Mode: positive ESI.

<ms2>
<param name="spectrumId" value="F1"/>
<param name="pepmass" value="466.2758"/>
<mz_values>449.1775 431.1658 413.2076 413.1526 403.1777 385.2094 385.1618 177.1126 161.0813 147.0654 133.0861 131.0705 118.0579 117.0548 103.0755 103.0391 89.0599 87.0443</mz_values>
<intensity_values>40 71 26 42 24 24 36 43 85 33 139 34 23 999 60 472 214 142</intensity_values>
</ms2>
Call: Fragments with one fitting formula: 161.0813 C7H13O4+, 133.0861 C6H13O3+, 117.0548 C5H9O3+, 103.0755 C5H11O2+, 103.0391 C4H7O3+, 89.0599 C4H9O2+, 87.0443 C4H7O2+. Formula candidates: C20H40N3O9+ (score 0.11, explains 74%). Elutes at 348 s.

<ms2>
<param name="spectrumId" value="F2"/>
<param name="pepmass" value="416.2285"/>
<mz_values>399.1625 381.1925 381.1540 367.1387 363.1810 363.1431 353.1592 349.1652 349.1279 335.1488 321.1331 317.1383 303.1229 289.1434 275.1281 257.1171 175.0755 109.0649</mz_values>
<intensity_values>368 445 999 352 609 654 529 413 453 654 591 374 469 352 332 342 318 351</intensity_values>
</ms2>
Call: Ion formula C20H34NO8+; adduct and structure open. Confidence 0.95. Elutes at 348 s.
Assigned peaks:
  109.0649 C7H9O+
  175.0755 C11H11O2+
  289.1434 C17H21O4+
  303.1229 C17H19O5+
  317.1383 C18H21O5+ (C2H13NO3 lost)
  321.1331 C17H21O6+ (C3H13NO2 lost)
  335.1488 C18H23O6+ (C2H11NO2 lost)
  349.1652 C19H25O6+ (CH9NO2 lost)
  353.1592 C18H25O7+ (C2H9NO lost)
  363.1810 C20H27O6+ (2 H2O + NH3 lost)

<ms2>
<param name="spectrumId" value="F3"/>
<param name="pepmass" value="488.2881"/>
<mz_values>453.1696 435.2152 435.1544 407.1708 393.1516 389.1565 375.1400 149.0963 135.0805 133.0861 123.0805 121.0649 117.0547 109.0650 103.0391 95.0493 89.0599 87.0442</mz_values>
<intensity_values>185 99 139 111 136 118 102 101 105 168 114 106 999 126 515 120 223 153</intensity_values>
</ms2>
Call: Fragments with one fitting formula: 149.0963 C10H13O+, 135.0805 C9H11O+, 133.0861 C6H13O3+, 123.0805 C8H11O+, 121.0649 C8H9O+, 117.0547 C5H9O3+, 109.0650 C7H9O+, 103.0391 C4H7O3+, 95.0493 C6H7O+, 89.0599 C4H9O2+, 87.0442 C4H7O2+. Elutes at 354 s.

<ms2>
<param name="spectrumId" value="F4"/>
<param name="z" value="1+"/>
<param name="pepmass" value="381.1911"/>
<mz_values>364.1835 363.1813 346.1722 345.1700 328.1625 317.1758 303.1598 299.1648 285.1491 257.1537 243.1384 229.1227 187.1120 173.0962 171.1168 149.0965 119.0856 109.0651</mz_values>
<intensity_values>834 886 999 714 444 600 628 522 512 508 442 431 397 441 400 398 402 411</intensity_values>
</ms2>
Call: C20H29O7+; most likely C20H28O7 as [M+H]+. No structure assigned. Confidence 0.93. Elutes at 396 s.
Assigned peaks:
  109.0651 C7H9O+
  119.0856 C9H11+
  149.0965 C10H13O+
  171.1168 C13H15+
  173.0962 C12H13O+
  187.1120 C13H15O+
  229.1227 C15H17O2+
  243.1384 C16H19O2+
  257.1537 C17H21O2+
  285.1491 C18H21O3+ (C2H8O4 lost)
  299.1648 C19H23O3+ (CH6O4 lost)
  303.1598 C18H23O4+ (C2H6O3 lost)
  317.1758 C19H25O4+ (CH2O2 + H2O lost)
  345.1700 C20H25O5+ (2 H2O lost)
  363.1813 C20H27O6+ (H2O lost)

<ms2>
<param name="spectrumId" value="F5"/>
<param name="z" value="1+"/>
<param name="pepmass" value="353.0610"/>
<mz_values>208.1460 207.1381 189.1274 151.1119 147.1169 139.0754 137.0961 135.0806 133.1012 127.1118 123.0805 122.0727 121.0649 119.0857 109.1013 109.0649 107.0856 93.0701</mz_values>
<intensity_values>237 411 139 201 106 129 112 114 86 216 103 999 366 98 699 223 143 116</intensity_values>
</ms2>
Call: Fragments with one fitting formula: 151.1119 C10H15O+, 147.1169 C11H15+, 139.0754 C8H11O2+, 137.0961 C9H13O+, 135.0806 C9H11O+, 133.1012 C10H13+, 127.1118 C8H15O+, 123.0805 C8H11O+, 121.0649 C8H9O+, 119.0857 C9H11+, 109.1013 C8H13+, 109.0649 C7H9O+, 107.0856 C8H11+, 93.0701 C7H9+. Elutes at 412 s.

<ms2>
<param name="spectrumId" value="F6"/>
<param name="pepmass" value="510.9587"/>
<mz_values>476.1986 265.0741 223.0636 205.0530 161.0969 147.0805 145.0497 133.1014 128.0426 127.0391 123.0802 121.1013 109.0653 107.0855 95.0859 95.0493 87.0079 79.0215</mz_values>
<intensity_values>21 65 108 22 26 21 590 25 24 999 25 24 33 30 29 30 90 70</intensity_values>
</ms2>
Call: Fragments with one fitting formula: 145.0497 C6H9O4+, 127.0391 C6H7O3+, 87.0079 C3H3O3+. Elutes at 420 s.

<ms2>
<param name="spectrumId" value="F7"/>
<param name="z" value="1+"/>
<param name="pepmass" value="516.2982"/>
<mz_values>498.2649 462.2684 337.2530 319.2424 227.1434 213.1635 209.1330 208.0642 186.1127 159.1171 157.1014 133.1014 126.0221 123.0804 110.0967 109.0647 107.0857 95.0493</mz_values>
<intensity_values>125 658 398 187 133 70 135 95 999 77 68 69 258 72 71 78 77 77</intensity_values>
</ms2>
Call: Tentatively Taurocholic acid, CC(CCC(=O)NCCS(=O)(=O)O)C1CCC2C3C(O)CC4CC(O)CCC4(C)C3CC(O)C12C or a related isomer (C26H45NO7S, [M+H]+). Likely class: Steroids and steroid derivatives. Confidence 0.64. Elutes at 424 s.
Assigned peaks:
  95.0493 C6H7O+
  107.0857 C8H11+
  109.0647 C7H9O+
  110.0967 C7H12N+
  123.0804 C8H11O+
  126.0221 C2H8NO3S+
  133.1014 C10H13+
  157.1014 C12H13+
  159.1171 C12H15+
  186.1127 C9H16NO3+
  208.0642 C7H14NO4S+
  209.1330 C16H17+
  213.1635 C16H21+
  227.1434 C16H19O+
  319.2424 C24H31+
  337.2530 C24H33O+
  462.2684 C26H40NO4S+ (3 H2O lost)
  498.2649 C26H42O7S+•

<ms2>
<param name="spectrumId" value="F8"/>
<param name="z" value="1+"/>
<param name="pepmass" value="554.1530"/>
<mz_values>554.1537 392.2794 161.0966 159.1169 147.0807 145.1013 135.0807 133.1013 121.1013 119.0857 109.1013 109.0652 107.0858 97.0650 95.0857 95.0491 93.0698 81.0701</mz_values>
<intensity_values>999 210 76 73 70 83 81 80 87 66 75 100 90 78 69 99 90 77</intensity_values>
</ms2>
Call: Fragments with one fitting formula: 159.1169 C12H15+, 145.1013 C11H13+, 135.0807 C9H11O+, 133.1013 C10H13+, 121.1013 C9H13+, 119.0857 C9H11+, 109.1013 C8H13+, 109.0652 C7H9O+, 107.0858 C8H11+, 97.0650 C6H9O+, 95.0857 C7H11+, 95.0491 C6H7O+, 93.0698 C7H9+, 81.0701 C6H9+. Elutes at 491 s.

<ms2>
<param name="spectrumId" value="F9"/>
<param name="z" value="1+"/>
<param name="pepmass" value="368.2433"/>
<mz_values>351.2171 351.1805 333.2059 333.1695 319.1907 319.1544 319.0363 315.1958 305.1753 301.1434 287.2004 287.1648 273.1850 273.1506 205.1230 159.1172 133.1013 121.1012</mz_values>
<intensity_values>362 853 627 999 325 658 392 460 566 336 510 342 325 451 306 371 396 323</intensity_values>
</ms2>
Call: C20H34NO5+; most likely C20H30O5 as [M+NH4]+. No structure assigned. Confidence 0.91. Elutes at 523 s.
Assigned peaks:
  121.1012 C9H13+
  133.1013 C10H13+
  159.1172 C12H15+
  205.1230 C13H17O2+
  273.1850 C18H25O2+ (C2H9NO3 lost)
  287.1648 C18H23O3+ (C2H11NO2 lost)
  287.2004 C19H27O2+ (CH7NO3 lost)
  305.1753 C18H25O4+ (C2H9NO lost)
  315.1958 C20H27O3+ (2 H2O + NH3 lost)
  319.1907 C19H27O4+ (CH7NO lost)
  333.2059 C20H29O4+ (H2O + NH3 lost)
  351.2171 C20H31O5+ (NH3 lost)

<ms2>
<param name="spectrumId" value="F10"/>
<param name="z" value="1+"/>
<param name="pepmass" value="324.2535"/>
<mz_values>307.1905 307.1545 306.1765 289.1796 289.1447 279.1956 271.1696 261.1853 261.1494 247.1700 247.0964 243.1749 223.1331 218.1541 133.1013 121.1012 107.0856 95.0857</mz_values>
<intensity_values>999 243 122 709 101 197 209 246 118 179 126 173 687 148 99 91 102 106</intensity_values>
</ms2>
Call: Ion formula probably C19H34NO3+. Some main peaks are unassigned, so the spectrum may be mixed. Elutes at 529 s.

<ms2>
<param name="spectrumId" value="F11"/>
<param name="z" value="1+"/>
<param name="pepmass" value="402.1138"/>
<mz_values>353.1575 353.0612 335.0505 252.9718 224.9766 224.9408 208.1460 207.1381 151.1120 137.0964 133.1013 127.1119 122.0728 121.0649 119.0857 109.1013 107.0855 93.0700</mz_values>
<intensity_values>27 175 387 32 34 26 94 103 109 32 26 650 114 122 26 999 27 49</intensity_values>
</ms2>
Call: Fragments with one fitting formula: 151.1120 C10H15O+, 127.1119 C8H15O+, 121.0649 C8H9O+, 109.1013 C8H13+. Formula candidates: C15H20N3O10+ (score 0.18, explains 89%). Elutes at 530 s.

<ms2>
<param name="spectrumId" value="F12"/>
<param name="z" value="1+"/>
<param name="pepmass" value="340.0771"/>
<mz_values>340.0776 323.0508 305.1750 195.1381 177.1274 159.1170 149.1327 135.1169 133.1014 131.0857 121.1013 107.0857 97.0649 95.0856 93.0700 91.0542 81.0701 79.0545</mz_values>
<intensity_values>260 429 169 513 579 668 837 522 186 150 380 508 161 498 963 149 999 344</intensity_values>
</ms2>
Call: Losses from the precursor: NH3 to 323.0508. Fragments with one fitting formula: 135.1169 C10H15+, 133.1014 C10H13+, 131.0857 C10H11+, 121.1013 C9H13+, 107.0857 C8H11+, 97.0649 C6H9O+, 95.0856 C7H11+, 93.0700 C7H9+, 91.0542 C7H7+, 81.0701 C6H9+, 79.0545 C6H7+. Formula candidates: C16H19ClNO3S+ (score 0.37, explains 94%). Elutes at 541 s.

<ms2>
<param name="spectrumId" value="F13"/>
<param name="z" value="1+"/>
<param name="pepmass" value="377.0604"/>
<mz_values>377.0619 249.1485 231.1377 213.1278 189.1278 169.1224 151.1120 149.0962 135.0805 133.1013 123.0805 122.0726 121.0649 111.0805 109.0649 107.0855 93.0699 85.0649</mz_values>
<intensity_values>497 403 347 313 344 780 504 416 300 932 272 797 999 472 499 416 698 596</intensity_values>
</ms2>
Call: Fragments with one fitting formula: 169.1224 C10H17O2+, 151.1120 C10H15O+, 149.0962 C10H13O+, 135.0805 C9H11O+, 133.1013 C10H13+, 123.0805 C8H11O+, 121.0649 C8H9O+, 111.0805 C7H11O+, 109.0649 C7H9O+, 107.0855 C8H11+, 93.0699 C7H9+, 85.0649 C5H9O+. Formula candidates: C16H18BrN4O2+ (score 0.10, explains 87%). Elutes at 548 s.

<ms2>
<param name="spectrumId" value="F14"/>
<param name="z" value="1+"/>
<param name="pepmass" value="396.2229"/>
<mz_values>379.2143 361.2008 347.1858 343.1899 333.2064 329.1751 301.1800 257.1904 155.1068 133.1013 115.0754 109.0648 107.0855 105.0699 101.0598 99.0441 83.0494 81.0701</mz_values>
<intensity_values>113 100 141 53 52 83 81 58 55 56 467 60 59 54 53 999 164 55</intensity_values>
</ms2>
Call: Ion formula probably C17H34NO9+. Confidence 0.74. Elutes at 565 s.
Assigned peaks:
  81.0701 C6H9+
  83.0494 C5H7O+
  99.0441 C5H7O2+
  101.0598 C5H9O2+
  105.0699 C8H9+
  107.0855 C8H11+
  109.0648 C7H9O+
  115.0754 C6H11O2+
  133.1013 C10H13+
  155.1068 C9H15O2+

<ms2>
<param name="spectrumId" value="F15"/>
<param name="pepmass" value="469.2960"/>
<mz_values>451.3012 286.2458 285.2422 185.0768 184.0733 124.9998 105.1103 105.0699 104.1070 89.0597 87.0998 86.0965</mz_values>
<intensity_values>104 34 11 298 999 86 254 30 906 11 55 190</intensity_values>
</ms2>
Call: Fragments with one fitting formula: 104.1070 C5H14NO+, 86.0965 C5H12N+. Elutes at 569 s.

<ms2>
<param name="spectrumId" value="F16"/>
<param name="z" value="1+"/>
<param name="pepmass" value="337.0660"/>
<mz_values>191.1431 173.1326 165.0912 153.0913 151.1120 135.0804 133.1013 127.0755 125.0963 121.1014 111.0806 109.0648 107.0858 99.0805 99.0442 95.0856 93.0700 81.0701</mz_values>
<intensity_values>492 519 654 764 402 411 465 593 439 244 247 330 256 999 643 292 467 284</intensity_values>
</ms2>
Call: Fragments with one fitting formula: 135.0804 C9H11O+, 133.1013 C10H13+, 127.0755 C7H11O2+, 125.0963 C8H13O+, 121.1014 C9H13+, 111.0806 C7H11O+, 109.0648 C7H9O+, 107.0858 C8H11+, 99.0805 C6H11O+, 99.0442 C5H7O2+, 95.0856 C7H11+, 93.0700 C7H9+, 81.0701 C6H9+. Formula candidates: C10H19NaO9P+ (score 0.18, explains 85%). Elutes at 572 s.

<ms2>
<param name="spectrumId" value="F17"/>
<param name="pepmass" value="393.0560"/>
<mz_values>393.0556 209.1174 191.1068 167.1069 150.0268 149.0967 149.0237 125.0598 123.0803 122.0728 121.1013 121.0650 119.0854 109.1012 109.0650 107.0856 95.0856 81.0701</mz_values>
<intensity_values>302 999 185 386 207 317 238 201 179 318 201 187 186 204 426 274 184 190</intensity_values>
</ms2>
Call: Fragments with one fitting formula: 167.1069 C10H15O2+, 149.0967 C10H13O+, 125.0598 C7H9O2+, 123.0803 C8H11O+, 121.1013 C9H13+, 121.0650 C8H9O+, 119.0854 C9H11+, 109.1012 C8H13+, 109.0650 C7H9O+, 107.0856 C8H11+, 95.0856 C7H11+, 81.0701 C6H9+. Formula candidates: C19H18ClO5S+ (score 0.21, explains 96%). Elutes at 579 s.

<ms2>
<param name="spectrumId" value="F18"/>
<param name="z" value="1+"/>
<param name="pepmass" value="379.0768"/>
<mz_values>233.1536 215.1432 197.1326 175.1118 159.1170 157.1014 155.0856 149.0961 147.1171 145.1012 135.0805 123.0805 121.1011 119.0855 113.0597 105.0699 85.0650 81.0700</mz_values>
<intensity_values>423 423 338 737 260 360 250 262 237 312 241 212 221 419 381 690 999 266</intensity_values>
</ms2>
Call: Fragments with one fitting formula: 159.1170 C12H15+, 157.1014 C12H13+, 155.0856 C12H11+, 149.0961 C10H13O+, 147.1171 C11H15+, 145.1012 C11H13+, 135.0805 C9H11O+, 123.0805 C8H11O+, 121.1011 C9H13+, 119.0855 C9H11+, 113.0597 C6H9O2+, 105.0699 C8H9+, 85.0650 C5H9O+, 81.0700 C6H9+. Formula candidates: C16H20BrN4O2+ (score 0.33, explains 95%); C19H20ClO4S+ (score 0.13, explains 95%). Elutes at 592 s.

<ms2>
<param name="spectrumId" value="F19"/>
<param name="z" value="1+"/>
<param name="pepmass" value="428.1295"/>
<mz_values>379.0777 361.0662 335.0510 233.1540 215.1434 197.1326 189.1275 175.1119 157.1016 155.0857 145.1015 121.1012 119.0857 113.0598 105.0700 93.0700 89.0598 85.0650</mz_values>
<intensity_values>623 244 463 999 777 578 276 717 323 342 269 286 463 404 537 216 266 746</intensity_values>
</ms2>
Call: Fragments with one fitting formula: 157.1016 C12H13+, 155.0857 C12H11+, 145.1015 C11H13+, 121.1012 C9H13+, 119.0857 C9H11+, 113.0598 C6H9O2+, 105.0700 C8H9+, 93.0700 C7H9+, 89.0598 C4H9O2+, 85.0650 C5H9O+. Formula candidates: C17H22N3O10+ (score 0.25, explains 96%). Elutes at 604 s.

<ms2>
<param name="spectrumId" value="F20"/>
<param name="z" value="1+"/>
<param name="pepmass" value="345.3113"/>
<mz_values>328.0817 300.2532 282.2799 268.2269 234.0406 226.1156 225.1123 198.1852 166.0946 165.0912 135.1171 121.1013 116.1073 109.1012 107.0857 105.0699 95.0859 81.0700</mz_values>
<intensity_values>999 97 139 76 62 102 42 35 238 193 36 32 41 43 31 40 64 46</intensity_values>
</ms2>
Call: Fragments with one fitting formula: 95.0859 C7H11+. Elutes at 609 s.

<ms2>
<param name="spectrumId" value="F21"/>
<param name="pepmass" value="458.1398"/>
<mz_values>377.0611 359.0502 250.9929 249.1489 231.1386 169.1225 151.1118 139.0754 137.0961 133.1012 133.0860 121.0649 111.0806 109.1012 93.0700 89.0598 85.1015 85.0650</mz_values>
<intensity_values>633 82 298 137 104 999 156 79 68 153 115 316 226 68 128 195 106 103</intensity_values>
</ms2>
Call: Fragments with one fitting formula: 169.1225 C10H17O2+, 151.1118 C10H15O+, 137.0961 C9H13O+, 133.1012 C10H13+, 133.0860 C6H13O3+, 121.0649 C8H9O+, 111.0806 C7H11O+, 109.1012 C8H13+, 93.0700 C7H9+, 89.0598 C4H9O2+, 85.1015 C6H13+, 85.0650 C5H9O+. Elutes at 625 s.

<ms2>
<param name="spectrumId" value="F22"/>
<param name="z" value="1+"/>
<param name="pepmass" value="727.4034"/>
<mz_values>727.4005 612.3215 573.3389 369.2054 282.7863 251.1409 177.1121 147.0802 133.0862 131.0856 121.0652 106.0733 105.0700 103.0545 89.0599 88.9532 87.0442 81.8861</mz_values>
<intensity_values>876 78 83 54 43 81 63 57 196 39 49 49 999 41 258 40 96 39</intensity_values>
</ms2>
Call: C39H60NaO11+; most likely C39H60O11 as [M+Na]+. No structure assigned. This scan alone may not settle the call. Confidence 0.76. Elutes at 629 s.
Assigned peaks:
  87.0442 C4H7O2+
  103.0545 C8H7+
  105.0700 C8H9+
  121.0652 C8H9O+
  147.0802 C10H11O+
  251.1409 C16H20NaO+
  369.2054 C23H29O4+
  573.3389 C31H50NaO8+
  727.4005 C39H60NaO11+ (precursor)

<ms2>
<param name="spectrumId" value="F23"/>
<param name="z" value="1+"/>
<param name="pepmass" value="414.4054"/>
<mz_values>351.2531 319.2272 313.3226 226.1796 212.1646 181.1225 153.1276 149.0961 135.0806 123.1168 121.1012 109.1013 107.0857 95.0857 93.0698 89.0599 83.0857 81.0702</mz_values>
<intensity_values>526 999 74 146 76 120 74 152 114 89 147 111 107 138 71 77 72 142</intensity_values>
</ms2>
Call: Fragments with one fitting formula: 153.1276 C10H17O+, 149.0961 C10H13O+, 135.0806 C9H11O+, 123.1168 C9H15+, 121.1012 C9H13+, 109.1013 C8H13+, 107.0857 C8H11+, 95.0857 C7H11+, 93.0698 C7H9+, 89.0599 C4H9O2+, 83.0857 C6H11+, 81.0702 C6H9+. Elutes at 630 s.

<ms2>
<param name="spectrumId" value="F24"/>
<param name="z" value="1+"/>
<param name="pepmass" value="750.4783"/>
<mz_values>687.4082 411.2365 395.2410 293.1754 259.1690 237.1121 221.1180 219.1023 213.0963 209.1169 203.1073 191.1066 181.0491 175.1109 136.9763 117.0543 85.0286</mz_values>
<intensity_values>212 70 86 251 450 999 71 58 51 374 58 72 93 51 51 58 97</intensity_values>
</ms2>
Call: Fragments with one fitting formula: 117.0543 C5H9O3+, 85.0286 C4H5O2+. Elutes at 643 s.

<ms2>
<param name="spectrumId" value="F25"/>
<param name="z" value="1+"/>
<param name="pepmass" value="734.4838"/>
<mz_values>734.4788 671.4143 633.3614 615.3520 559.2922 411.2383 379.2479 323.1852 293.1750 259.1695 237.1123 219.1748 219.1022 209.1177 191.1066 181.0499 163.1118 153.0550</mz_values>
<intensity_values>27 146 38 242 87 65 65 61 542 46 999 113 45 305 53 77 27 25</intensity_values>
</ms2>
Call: Formula candidates: C41H68NO10+ (score 0.73, explains 80%). Assuming C41H68NO10+: assigned ions: 671.4143 C39H59O9+, 411.2383 C22H35O7+, 379.2479 C22H35O5+, 323.1852 C18H27O5+, 293.1750 C17H25O4+, 259.1695 C17H23O2+, 237.1123 C13H17O4+, 219.1748 C15H23O+, 219.1022 C13H15O3+, 209.1177 C12H17O3+, 191.1066 C12H15O2+, 181.0499 C9H9O4+. Elutes at 646 s.

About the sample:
Source given for the study: Ocean Environmental Samples
Instrument: Q Exactive
Study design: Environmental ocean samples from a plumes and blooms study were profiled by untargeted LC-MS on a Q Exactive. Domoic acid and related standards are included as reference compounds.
Method: Q Exactive LC-MS
Study: 220420 PlumesBlooms EnvMetabOrbi
Keywords: Ocean
